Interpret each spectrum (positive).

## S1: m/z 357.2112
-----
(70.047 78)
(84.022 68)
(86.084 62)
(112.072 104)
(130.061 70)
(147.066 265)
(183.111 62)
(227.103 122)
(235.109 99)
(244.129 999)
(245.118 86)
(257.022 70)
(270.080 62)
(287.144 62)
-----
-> Likely formula C16H28N4O5 ([M+H]+, ion C16H29N4O5+). This scan alone may not settle the call. Confidence 0.83. It comes off at 1.6 min.
Assigned peaks: 130.061 C4H8N3O2+ | 183.111 C9H15N2O2+ | 227.103 C10H15N2O4+ | 244.129 C10H18N3O4+
Ranked candidates for C16H28N4O5 [M+H]+: 10% Ile-Pro-Gln, CCC(C)C(N)C(=O)N1CCCC1C(=O)NC(CCC(N)=O)C(=O)O | 7% Leu-Pro-Gln, CC(C)CC(N)C(=O)N1CCCC1C(=O)NC(CCC(N)=O)C(=O)O | 83% none of these

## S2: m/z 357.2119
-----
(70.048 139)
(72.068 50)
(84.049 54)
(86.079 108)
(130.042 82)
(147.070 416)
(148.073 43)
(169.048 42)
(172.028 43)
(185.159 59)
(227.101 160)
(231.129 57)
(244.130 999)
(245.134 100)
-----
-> Likely formula C16H28N4O5 ([M+H]+, ion C16H29N4O5+). This scan alone may not settle the call. Confidence 0.88. It comes off at 1.7 min.
Assigned peaks: 227.101 C10H15N2O4+ | 244.130 C10H18N3O4+
Ranked candidates for C16H28N4O5 [M+H]+: 10% Ile-Pro-Gln, CCC(C)C(N)C(=O)N1CCCC1C(=O)NC(CCC(N)=O)C(=O)O | 7% Leu-Pro-Gln, CC(C)CC(N)C(=O)N1CCCC1C(=O)NC(CCC(N)=O)C(=O)O | 83% none of these

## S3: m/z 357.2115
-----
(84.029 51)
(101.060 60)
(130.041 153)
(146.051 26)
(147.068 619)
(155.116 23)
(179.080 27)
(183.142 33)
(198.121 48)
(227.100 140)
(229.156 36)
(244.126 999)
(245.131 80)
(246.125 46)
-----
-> Tentative composition C16H29N4O5+. This scan alone may not settle the call. Much of the strong signal is not assigned to this ion. It comes off at 1.7 min.

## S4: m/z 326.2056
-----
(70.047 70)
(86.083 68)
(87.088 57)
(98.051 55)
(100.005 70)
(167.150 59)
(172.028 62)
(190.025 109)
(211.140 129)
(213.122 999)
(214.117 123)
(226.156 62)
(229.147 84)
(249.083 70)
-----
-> Tentative composition C16H28N3O4+. Confidence 0.51. It comes off at 1.7 min.
Assigned peaks: 213.122 C10H17N2O3+ | 214.117 C9H16N3O3+ | 226.156 C11H20N3O2+
Ranked candidates for C16H27N3O4 [M+H]+: 44% Ile-Pro-Pro, CCC(C)C(N)C(=O)N1CCCC1C(=O)N1CCCC1C(=O)O | 56% none of these

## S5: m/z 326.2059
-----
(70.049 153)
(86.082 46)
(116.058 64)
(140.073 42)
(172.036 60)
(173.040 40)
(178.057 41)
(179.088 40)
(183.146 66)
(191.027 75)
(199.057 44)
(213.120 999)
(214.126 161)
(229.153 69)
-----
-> Tentative composition C16H28N3O4+. This scan alone may not settle the call. Much of the strong signal is not assigned to this ion. It comes off at 1.7 min.

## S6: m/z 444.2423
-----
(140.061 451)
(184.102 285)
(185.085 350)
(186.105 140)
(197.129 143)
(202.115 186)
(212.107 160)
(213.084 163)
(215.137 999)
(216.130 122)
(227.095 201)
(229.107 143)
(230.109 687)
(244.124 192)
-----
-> Tentative composition C19H34N5O7+. This scan alone may not settle the call. Confidence 0.71. It comes off at 1.7 min.
Assigned peaks: 197.129 C10H17N2O2+ | 212.107 C14H14NO+ | 213.084 C4H13N4O6+ | 227.095 C12H11N4O+ | 244.124 C5H18N5O6+

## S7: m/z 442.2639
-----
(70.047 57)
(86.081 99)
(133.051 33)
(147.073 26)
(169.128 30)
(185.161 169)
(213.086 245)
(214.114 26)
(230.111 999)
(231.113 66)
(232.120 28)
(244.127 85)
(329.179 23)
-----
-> Likely formula C20H35N5O6 ([M+H]+, ion C20H36N5O6+). Confidence 0.76. It comes off at 1.8 min.
Assigned peaks: 213.086 C9H13N2O4+
Ranked candidates for C20H35N5O6 [M+H]+: 10% CCC(C)C(N)C(=O)NC(C(=O)N1CCCC1C(=O)NC(CC(N)=O)C(=O)O)C(C)C (in silico) | 5% CC(C)CC(N)C(=O)NC(C(=O)N1CCCC1C(=O)NC(CC(N)=O)C(=O)O)C(C)C (in silico) | 85% none of these

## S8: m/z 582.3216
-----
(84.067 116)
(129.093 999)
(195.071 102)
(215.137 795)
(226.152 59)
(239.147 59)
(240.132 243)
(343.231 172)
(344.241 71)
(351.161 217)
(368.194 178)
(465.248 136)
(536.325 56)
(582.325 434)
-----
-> Likely formula C26H43N7O8 ([M+H]+, ion C26H44N7O8+). This scan alone may not settle the call. Confidence 0.77. It comes off at 1.8 min.
Assigned peaks: 226.152 C6H20N5O4+ | 351.161 C11H23N6O7+ | 368.194 C16H26N5O5+ | 582.325 C26H44N7O8+ (precursor)

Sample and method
Organism or sample type: Pseudomonas aeruginosa
Instrument: microTOF LC
Extract: ethyl acetate/methanol
Genotype: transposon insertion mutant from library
Strain: PA14
Dataset: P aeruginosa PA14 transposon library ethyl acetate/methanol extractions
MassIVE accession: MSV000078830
